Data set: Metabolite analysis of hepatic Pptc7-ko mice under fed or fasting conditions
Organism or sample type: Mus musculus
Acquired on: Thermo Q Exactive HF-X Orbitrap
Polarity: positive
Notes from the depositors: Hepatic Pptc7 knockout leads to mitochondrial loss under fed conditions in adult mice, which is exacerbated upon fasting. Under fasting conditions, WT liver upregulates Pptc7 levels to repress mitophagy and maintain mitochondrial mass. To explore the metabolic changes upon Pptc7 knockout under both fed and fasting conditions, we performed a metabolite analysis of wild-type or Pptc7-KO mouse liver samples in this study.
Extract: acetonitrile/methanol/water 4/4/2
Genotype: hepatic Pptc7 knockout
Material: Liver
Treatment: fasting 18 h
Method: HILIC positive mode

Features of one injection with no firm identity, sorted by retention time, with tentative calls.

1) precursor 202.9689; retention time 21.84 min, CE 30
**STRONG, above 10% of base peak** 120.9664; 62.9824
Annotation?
Probably not a sample metabolite as such: salt cluster ion, C2H6O6PNa2+. Confidence 0.97.

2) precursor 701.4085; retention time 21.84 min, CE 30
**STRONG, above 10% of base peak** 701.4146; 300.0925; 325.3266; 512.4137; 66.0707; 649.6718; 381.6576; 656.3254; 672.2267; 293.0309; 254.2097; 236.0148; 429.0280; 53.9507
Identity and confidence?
The ion is C42H63KO4P+. This ion alone may not settle the call. Some main peaks are unassigned, so the spectrum may be mixed.

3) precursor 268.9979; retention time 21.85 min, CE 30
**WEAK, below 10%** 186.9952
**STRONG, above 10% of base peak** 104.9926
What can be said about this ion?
Probably not a sample metabolite as such: salt cluster ion, C6H9O6Na4+. A better scan would help confirm this. Confidence 0.95.
